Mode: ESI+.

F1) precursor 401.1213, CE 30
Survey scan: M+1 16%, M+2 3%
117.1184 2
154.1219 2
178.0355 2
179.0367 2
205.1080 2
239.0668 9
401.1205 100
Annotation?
Best ion formula, uncertain: C19H22NaO8+. This scan alone may not settle the call. tR 244 s.

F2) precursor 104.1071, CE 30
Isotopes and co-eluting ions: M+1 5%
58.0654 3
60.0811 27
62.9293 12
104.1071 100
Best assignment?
Likely Choline, C[N+](C)(C)CCO (C5H14NO, [M]+). Class: Organonitrogen compounds. Confidence 0.81. tR 244 s.
Assigned peaks: 58.0654 = C3H8N+ dimethyliminium; 60.0811 = C3H10N+ protonated trimethylamine; 104.1071 = precursor
Chance of each structure for C5H14NO [M]+: Choline, C[N+](C)(C)CCO: 81%; other: 19%

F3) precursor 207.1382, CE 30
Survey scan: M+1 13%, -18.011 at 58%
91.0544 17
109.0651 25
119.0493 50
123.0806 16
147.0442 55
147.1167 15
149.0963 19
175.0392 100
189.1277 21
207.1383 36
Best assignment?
Ion formula C13H19O2+; adduct and structure open. Confidence 0.98. tR 245 s.
Assigned peaks: 91.0544 = C7H7+ (C6H12O2 lost); 109.0651 = C7H9O+ (C6H10O lost); 119.0493 = C8H7O+ (C5H12O lost); 123.0806 = C8H11O+ (C5H8O lost); 147.1167 = C11H15+ (C2H4O2 lost); 149.0963 = C10H13O+ (C3H6O lost); 189.1277 = C13H17O+ (H2O lost); 207.1383 = precursor
Chance of each structure for C13H18O2 [M+H]+: 3,5,5-trimethyl-4-[(E)-3-oxobut-1-enyl]cyclohex-2-en-1-one, CC(=O)C=CC1C(C)=CC(=O)CC1(C)C: 8%; 4-Oxo-b-ionone, CC(=O)C=CC1=C(C)C(=O)CCC1(C)C: 3%; other: 89%

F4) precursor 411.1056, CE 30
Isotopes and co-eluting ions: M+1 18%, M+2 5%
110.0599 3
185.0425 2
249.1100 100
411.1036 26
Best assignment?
Best ion formula, uncertain: C20H20NaO8+. This scan alone may not settle the call. tR 245 s.

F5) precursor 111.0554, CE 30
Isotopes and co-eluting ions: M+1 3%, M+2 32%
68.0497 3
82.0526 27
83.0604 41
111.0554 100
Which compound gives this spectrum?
Tentatively Imidazole-4-acetaldehyde, O=CCc1c[nH]cn1 (C5H6N2O, [M+H]+). Class: Azoles. Confidence 0.68. tR 246 s.
Assigned peaks: 68.0497 = C4H6N+ (HNCO lost); 83.0604 = C4H7N2+ (CO lost); 111.0554 = precursor
Chance of each structure for C5H6N2O [M+H]+: Imidazole-4-acetaldehyde, O=CCc1c[nH]cn1: 68%; other: 32%

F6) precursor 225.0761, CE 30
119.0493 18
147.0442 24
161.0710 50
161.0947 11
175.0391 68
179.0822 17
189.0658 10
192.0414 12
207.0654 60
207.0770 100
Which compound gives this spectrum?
Ion formula C11H13O5+; adduct and structure open. The spectrum may be mixed. tR 248 s.

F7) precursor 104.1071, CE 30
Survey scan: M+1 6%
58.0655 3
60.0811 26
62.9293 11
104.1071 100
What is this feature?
Likely Choline, C[N+](C)(C)CCO (C5H14NO, [M]+). Class: Organonitrogen compounds. Confidence 0.81. tR 248 s.
Assigned peaks: 58.0655 = C3H8N+ dimethyliminium; 60.0811 = C3H10N+ protonated trimethylamine; 104.1071 = precursor
Chance of each structure for C5H14NO [M]+: Choline, C[N+](C)(C)CCO: 81%; other: 19%

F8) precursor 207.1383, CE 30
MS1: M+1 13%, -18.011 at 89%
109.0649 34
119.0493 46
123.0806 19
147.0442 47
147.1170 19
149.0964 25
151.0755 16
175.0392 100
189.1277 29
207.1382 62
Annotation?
Ion formula C13H19O2+; adduct and structure open. Confidence 0.98. tR 249 s.
Assigned peaks: 109.0649 = C7H9O+ (C6H10O lost); 119.0493 = C8H7O+ (C5H12O lost); 123.0806 = C8H11O+ (C5H8O lost); 147.1170 = C11H15+ (C2H4O2 lost); 149.0964 = C10H13O+ (C3H6O lost); 151.0755 = C9H11O2+ (C4H8 lost); 189.1277 = C13H17O+ (H2O lost); 207.1382 = precursor
Chance of each structure for C13H18O2 [M+H]+: 3,5,5-trimethyl-4-[(E)-3-oxobut-1-enyl]cyclohex-2-en-1-one, CC(=O)C=CC1C(C)=CC(=O)CC1(C)C: 8%; 4-Oxo-b-ionone, CC(=O)C=CC1=C(C)C(=O)CCC1(C)C: 3%; other: 89%

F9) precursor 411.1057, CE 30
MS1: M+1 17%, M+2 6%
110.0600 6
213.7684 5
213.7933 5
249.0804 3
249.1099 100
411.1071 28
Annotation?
Best ion formula, uncertain: C20H20NaO8+. This scan alone may not settle the call. tR 249 s.

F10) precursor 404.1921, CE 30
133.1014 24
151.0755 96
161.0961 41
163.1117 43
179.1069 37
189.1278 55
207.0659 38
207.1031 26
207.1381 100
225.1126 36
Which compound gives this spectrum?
Ion C18H30NO9+, likely [M+NH4]+ of C18H26O9; structure open. Confidence 0.87. The spectrum may be mixed. tR 249 s.
Assigned peaks: 133.1014 = C10H13+; 151.0755 = C9H11O2+; 161.0961 = C11H13O+; 163.1117 = C11H15O+; 179.1069 = C11H15O2+; 189.1278 = C13H17O+; 207.0659 = C11H11O4+ (C7H19NO5 lost); 207.1381 = C13H19O2+ (C5H11NO7 lost); 225.1126 = C12H17O4+ (C6H13NO5 lost)

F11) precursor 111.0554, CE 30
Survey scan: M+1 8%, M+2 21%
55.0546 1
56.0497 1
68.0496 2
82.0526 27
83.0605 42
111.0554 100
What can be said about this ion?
Tentatively Imidazole-4-acetaldehyde, O=CCc1c[nH]cn1 (C5H6N2O, [M+H]+). Confidence 0.68. tR 250 s.
Assigned peaks: 68.0496 = C4H6N+ (HNCO lost); 83.0605 = C4H7N2+ (CO lost); 111.0554 = precursor
Chance of each structure for C5H6N2O [M+H]+: Imidazole-4-acetaldehyde, O=CCc1c[nH]cn1: 68%; other: 32%

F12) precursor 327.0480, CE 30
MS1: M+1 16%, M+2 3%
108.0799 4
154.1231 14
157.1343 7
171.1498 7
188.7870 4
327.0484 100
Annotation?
Ion formula C12H16KO8+; adduct and structure open. This ion alone may not settle the call. tR 250 s.

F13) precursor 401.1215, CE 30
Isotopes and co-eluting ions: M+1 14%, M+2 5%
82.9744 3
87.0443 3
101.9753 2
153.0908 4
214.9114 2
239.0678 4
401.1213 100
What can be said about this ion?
Best ion formula, uncertain: C19H22NaO8+. This scan alone may not settle the call. Confidence 0.82. tR 251 s.
Assigned peaks: 82.9744 = CNaO3+; 87.0443 = C4H7O2+; 153.0908 = C9H13O2+; 239.0678 = C13H12NaO3+ (C6H10O5 lost); 401.1213 = precursor

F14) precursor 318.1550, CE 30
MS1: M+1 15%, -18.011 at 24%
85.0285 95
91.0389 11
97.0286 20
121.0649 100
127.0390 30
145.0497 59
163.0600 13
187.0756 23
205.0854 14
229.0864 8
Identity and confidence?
[M+NH4]+ of C14H20O7; a weak lead is Salidroside, OCC1OC(OCCc2ccc(O)cc2)C(O)C(O)C1O or something close to it. Class: Organooxygen compounds. Confidence 0.69. tR 252 s.
Assigned peaks: 85.0285 = C4H5O2+; 91.0389 = C3H7O3+; 97.0286 = C5H5O2+; 121.0649 = C8H9O+ (C6H15NO6 lost); 127.0390 = C6H7O3+ (C8H17NO4 lost); 145.0497 = C6H9O4+ (C8H15NO3 lost); 163.0600 = C6H11O5+ (C8H13NO2 lost); 187.0756 = C12H11O2+ (C2H13NO5 lost); 205.0854 = C12H13O3+ (C2H11NO4 lost); 229.0864 = C14H13O3+ (H11NO4 lost)
Chance of each structure for C14H20O7 [M+NH4]+: Salidroside, OCC1OC(OCCc2ccc(O)cc2)C(O)C(O)C1O: 69%; OCCc1ccc(OC2OC(CO)C(O)C(O)C2O)cc1: 9%; other: 22%

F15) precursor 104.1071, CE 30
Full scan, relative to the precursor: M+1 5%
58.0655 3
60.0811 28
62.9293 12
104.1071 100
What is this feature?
Likely Choline, C[N+](C)(C)CCO (C5H14NO, [M]+). Class: Organonitrogen compounds. Confidence 0.81. tR 252 s.
Assigned peaks: 58.0655 = C3H8N+ dimethyliminium; 60.0811 = C3H10N+ protonated trimethylamine; 104.1071 = precursor
Chance of each structure for C5H14NO [M]+: Choline, C[N+](C)(C)CCO: 81%; other: 19%

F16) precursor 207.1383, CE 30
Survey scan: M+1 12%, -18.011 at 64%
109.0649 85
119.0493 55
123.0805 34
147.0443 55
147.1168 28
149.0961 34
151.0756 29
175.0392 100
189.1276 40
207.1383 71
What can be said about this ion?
Ion C13H19O2+, likely [M+H]+ of C13H18O2; structure open. Confidence 0.75. tR 253 s.
Assigned peaks: 109.0649 = C7H9O+ (C6H10O lost); 119.0493 = C8H7O+ (C5H12O lost); 123.0805 = C8H11O+ (C5H8O lost); 147.1168 = C11H15+ (C2H4O2 lost); 149.0961 = C10H13O+ (C3H6O lost); 151.0756 = C9H11O2+ (C4H8 lost); 189.1276 = C13H17O+ (H2O lost); 207.1383 = precursor
Chance of each structure for C13H18O2 [M+H]+: CC1=CCC2(O1)C(C)=CC(=O)CC2(C)C: 8%; 3,5,5-trimethyl-4-[(E)-3-oxobut-1-enyl]cyclohex-2-en-1-one, CC(=O)C=CC1C(C)=CC(=O)CC1(C)C: 8%; CC1=CC2=CCC(C)(C)C2(O)CC(=O)C1: 4%; other: 80%

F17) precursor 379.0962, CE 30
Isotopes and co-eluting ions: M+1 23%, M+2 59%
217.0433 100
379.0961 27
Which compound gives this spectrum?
Best ion formula, uncertain: C17H19N2O6S+. Confidence 0.67. tR 253 s.
Assigned peaks: 217.0433 = C11H9N2OS+ (C6H10O5 lost); 379.0961 = precursor
Chance of each structure for C17H18N2O6S [M+H]+: Hydroxycamalexin-O-hexoside, OCC1OC(Oc2ccc3[nH]cc(-c4nccs4)c3c2)C(O)C(O)C1O: 20%; Cc1cc(-c2ccco2)c(C#N)c(=S)n1C1OC(CO)C(O)C(O)C1O: 5%; other: 75%

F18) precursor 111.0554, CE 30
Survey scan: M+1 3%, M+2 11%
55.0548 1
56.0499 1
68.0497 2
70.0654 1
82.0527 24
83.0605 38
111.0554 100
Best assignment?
Tentatively Imidazole-4-acetaldehyde, O=CCc1c[nH]cn1 (C5H6N2O, [M+H]+). Class: Azoles. Confidence 0.68. tR 253 s.
Assigned peaks: 68.0497 = C4H6N+ (HNCO lost); 83.0605 = C4H7N2+ (CO lost); 111.0554 = precursor
Chance of each structure for C5H6N2O [M+H]+: Imidazole-4-acetaldehyde, O=CCc1c[nH]cn1: 68%; other: 32%

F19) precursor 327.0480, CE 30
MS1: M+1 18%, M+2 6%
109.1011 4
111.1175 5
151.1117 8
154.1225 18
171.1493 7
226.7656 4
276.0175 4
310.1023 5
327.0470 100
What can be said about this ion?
Ion formula C12H16KO8+; adduct and structure open. This ion alone may not settle the call. tR 254 s.

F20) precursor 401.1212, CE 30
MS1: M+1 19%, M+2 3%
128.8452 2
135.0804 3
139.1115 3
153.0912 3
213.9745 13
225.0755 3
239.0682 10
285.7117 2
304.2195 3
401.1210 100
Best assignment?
Ion C19H22NaO8+, likely [M+Na]+ of C19H22O8; structure open. This scan alone may not settle the call. Confidence 0.89. tR 255 s.
Assigned peaks: 135.0804 = C9H11O+; 139.1115 = C9H15O+; 153.0912 = C9H13O2+; 225.0755 = C11H13O5+ (C8H9NaO3 lost); 239.0682 = C13H12NaO3+ (C6H10O5 lost); 401.1210 = precursor
Chance of each structure for C19H22O8 [M+Na]+: Cc1c(OC2OC(CO)C(O)C(O)C2O)ccc2c3c(c(=O)oc12)CCC3: 5%; Cc1cc(OC2OC(CO)C(O)C(O)C2O)c2c3c(c(=O)oc2c1)CCC3: 5%; O=c1oc2cc(OC3OC(CO)C(O)C(O)C3O)ccc2c2c1CCCC2: 3%; other: 87%

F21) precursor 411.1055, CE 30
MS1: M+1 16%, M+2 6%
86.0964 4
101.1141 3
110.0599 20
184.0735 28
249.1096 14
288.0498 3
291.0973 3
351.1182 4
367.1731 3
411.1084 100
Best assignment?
Small ions: 110.0599 C6H8NO+, 86.0964 C5H12N+. No confident formula. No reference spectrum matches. tR 257 s.

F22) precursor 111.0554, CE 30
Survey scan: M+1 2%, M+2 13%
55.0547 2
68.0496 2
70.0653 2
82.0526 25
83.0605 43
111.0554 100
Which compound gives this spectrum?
Tentatively Imidazole-4-acetaldehyde, O=CCc1c[nH]cn1 (C5H6N2O, [M+H]+). Class: Azoles. Confidence 0.67. tR 257 s.
Assigned peaks: 68.0496 = C4H6N+ (HNCO lost); 83.0605 = C4H7N2+ (CO lost); 111.0554 = precursor
Chance of each structure for C5H6N2O [M+H]+: Imidazole-4-acetaldehyde, O=CCc1c[nH]cn1: 67%; other: 33%

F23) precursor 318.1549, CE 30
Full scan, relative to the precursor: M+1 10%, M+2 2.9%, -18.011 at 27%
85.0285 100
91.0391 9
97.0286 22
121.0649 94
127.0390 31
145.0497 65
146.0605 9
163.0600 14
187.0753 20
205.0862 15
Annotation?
[M+NH4]+ of C14H20O7; a weak lead is Salidroside, OCC1OC(OCCc2ccc(O)cc2)C(O)C(O)C1O or something close to it. Class: Organooxygen compounds. Confidence 0.69. tR 259 s.
Assigned peaks: 85.0285 = C4H5O2+; 91.0391 = C3H7O3+; 97.0286 = C5H5O2+; 121.0649 = C8H9O+ (C6H15NO6 lost); 127.0390 = C6H7O3+ (C8H17NO4 lost); 145.0497 = C6H9O4+ (C8H15NO3 lost); 163.0600 = C6H11O5+ (C8H13NO2 lost); 187.0753 = C12H11O2+ (C2H13NO5 lost); 205.0862 = C12H13O3+ (C2H11NO4 lost)
Chance of each structure for C14H20O7 [M+NH4]+: Salidroside, OCC1OC(OCCc2ccc(O)cc2)C(O)C(O)C1O: 69%; OCCc1ccc(OC2OC(CO)C(O)C(O)C2O)cc1: 9%; other: 22%

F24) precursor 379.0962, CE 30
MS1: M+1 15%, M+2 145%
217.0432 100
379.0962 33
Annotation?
Best ion formula, uncertain: C17H19N2O6S+. Confidence 0.67. tR 260 s.
Assigned peaks: 217.0432 = C11H9N2OS+ (C6H10O5 lost); 379.0962 = precursor
Chance of each structure for C17H18N2O6S [M+H]+: Hydroxycamalexin-O-hexoside, OCC1OC(Oc2ccc3[nH]cc(-c4nccs4)c3c2)C(O)C(O)C1O: 20%; Cc1cc(-c2ccco2)c(C#N)c(=S)n1C1OC(CO)C(O)C(O)C1O: 5%; other: 75%

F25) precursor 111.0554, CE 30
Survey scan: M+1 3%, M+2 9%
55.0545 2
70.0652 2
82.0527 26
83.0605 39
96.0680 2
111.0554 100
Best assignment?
Tentatively Imidazole-4-acetaldehyde, O=CCc1c[nH]cn1 (C5H6N2O, [M+H]+). Class: Azoles. Confidence 0.67. tR 261 s.
Assigned peaks: 55.0545 = C4H7+ (CN2O lost); 83.0605 = C4H7N2+ (CO lost); 111.0554 = precursor
Chance of each structure for C5H6N2O [M+H]+: Imidazole-4-acetaldehyde, O=CCc1c[nH]cn1: 67%; other: 33%

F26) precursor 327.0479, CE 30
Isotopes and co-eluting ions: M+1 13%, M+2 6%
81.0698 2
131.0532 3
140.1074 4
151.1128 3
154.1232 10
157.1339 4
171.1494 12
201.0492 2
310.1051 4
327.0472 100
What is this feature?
Ion formula C12H16KO8+; adduct and structure open. This ion alone may not settle the call. tR 262 s.

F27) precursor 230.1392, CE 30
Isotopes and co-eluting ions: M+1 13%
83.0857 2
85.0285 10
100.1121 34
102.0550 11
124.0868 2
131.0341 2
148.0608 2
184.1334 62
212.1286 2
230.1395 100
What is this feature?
Tentatively 2-(cyclohexylamino)pentanedioic acid, O=C(O)CCC(NC1CCCCC1)C(=O)O (C11H19NO4, [M+H]+). Confidence 0.61. tR 263 s.
Assigned peaks: 85.0285 = C4H5O2+ (C7H15NO2 lost); 100.1121 = C6H14N+ (C5H6O4 lost); 102.0550 = C4H8NO2+ (C7H12O2 lost); 184.1334 = C10H18NO2+ (CH2O2 lost); 230.1395 = precursor
Chance of each structure for C11H19NO4 [M+H]+: 2-(cyclohexylamino)pentanedioic acid, O=C(O)CCC(NC1CCCCC1)C(=O)O: 61%; other: 39%

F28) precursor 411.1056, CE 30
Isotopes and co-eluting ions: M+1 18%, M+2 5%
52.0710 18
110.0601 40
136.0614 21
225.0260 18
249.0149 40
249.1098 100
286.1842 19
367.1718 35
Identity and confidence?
Small ions: 136.0614 C5H6N5+, 110.0601 C6H8NO+. Possible markers: 136.0614 (protonated adenine). No confident formula. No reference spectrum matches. tR 264 s.

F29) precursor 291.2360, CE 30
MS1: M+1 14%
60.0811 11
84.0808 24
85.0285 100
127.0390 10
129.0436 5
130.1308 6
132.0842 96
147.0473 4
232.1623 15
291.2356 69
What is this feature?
Losses from the precursor: C3H9N to 232.1623. Small ions: 85.0285 C4H5O2+, 84.0808 C5H10N+, 60.0811 C3H10N+. Possible markers: 85.0285 (the acylcarnitine marker), 84.0808 (lysine or pipecolate immonium). No confident formula. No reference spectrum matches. tR 264 s.

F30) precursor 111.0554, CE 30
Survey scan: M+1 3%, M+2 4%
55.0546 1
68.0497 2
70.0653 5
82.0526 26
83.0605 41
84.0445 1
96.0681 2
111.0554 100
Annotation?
Likely Imidazole-4-acetaldehyde, O=CCc1c[nH]cn1 (C5H6N2O, [M+H]+). Class: Azoles. Confidence 0.73. tR 264 s.
Assigned peaks: 68.0497 = C4H6N+ (HNCO lost); 83.0605 = C4H7N2+ (CO lost); 111.0554 = precursor
Chance of each structure for C5H6N2O [M+H]+: Imidazole-4-acetaldehyde, O=CCc1c[nH]cn1: 73%; other: 27%

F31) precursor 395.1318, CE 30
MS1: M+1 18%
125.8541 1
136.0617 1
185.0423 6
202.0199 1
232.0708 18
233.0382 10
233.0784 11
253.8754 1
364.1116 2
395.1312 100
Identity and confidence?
Likely Syringin, COc1cc(C=CCO)cc(OC)c1OC1OC(CO)C(O)C(O)C1O or a close isomer (C17H24O9, [M+Na]+). Class: Organooxygen compounds. Confidence 0.88. tR 265 s.
Assigned peaks: 185.0423 = C6H10NaO5+; 232.0708 = C11H13NaO4+•; 233.0784 = C11H14NaO4+ (C6H10O5 lost); 395.1312 = precursor
Chance of each structure for C17H24O9 [M+Na]+: Syringin, COc1cc(C=CCO)cc(OC)c1OC1OC(CO)C(O)C(O)C1O: 88%; other: 12%

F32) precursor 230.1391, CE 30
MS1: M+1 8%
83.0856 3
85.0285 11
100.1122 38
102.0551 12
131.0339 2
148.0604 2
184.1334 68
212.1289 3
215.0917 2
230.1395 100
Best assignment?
Tentatively 2-(cyclohexylamino)pentanedioic acid, O=C(O)CCC(NC1CCCCC1)C(=O)O (C11H19NO4, [M+H]+). Confidence 0.61. tR 266 s.
Assigned peaks: 83.0856 = C6H11+ (C5H9NO4 lost); 85.0285 = C4H5O2+ (C7H15NO2 lost); 100.1122 = C6H14N+ (C5H6O4 lost); 102.0551 = C4H8NO2+ (C7H12O2 lost); 184.1334 = C10H18NO2+ (CH2O2 lost); 230.1395 = precursor
Chance of each structure for C11H19NO4 [M+H]+: 2-(cyclohexylamino)pentanedioic acid, O=C(O)CCC(NC1CCCCC1)C(=O)O: 61%; other: 39%

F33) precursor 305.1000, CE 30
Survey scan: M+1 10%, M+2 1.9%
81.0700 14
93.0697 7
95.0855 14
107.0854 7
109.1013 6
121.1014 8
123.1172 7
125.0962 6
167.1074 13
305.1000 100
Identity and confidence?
Ion C14H18NaO6+, likely [M+Na]+ of C14H18O6; structure open. This scan alone may not settle the call. Confidence 0.72. tR 266 s.
Assigned peaks: 81.0700 = C6H9+; 93.0697 = C7H9+; 95.0855 = C7H11+; 107.0854 = C8H11+ (C6H7NaO6 lost); 109.1013 = C8H13+ (C6H5NaO6 lost); 121.1014 = C9H13+ (C5H5NaO6 lost); 123.1172 = C9H15+ (C5H3NaO6 lost); 125.0962 = C8H13O+ (C6H5NaO5 lost); 167.1074 = C10H15O2+ (C4H3NaO4 lost); 305.1000 = precursor

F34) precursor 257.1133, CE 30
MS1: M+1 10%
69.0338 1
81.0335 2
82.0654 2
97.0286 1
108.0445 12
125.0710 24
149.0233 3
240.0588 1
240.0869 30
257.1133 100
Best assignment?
Tentatively 1-(beta-Ribofuranosyl)-1,4-dihydronicotinamide, NC(=O)C1=CN(C2OC(CO)C(O)C2O)C=CC1 (C11H16N2O5, [M+H]+). Confidence 0.59. tR 267 s.
Assigned peaks: 81.0335 = C5H5O+ (C6H12N2O4 lost); 82.0654 = C5H8N+ (C6H9NO5 lost); 97.0286 = C5H5O2+ (C6H12N2O3 lost); 108.0445 = C6H6NO+ (C5H11NO4 lost); 125.0710 = C6H9N2O+ (C5H8O4 lost); 149.0233 = C8H5O3+ (C3H12N2O2 lost); 240.0869 = C11H14NO5+ (NH3 lost); 257.1133 = precursor
Chance of each structure for C11H16N2O5 [M+H]+: 1-(beta-Ribofuranosyl)-1,4-dihydronicotinamide, NC(=O)C1=CN(C2OC(CO)C(O)C2O)C=CC1: 59%; NC(=O)C1=CN(C2(O)COC(CO)C2O)C=CC1: 3%; other: 38%

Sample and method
Organism or sample type: Arabidopsis thaliana
Instrument: Thermo Q Exactive HF hybrid Orbitrap
This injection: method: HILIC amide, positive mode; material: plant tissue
Data set: Arabidopsis Nit1 knockout metabolomics
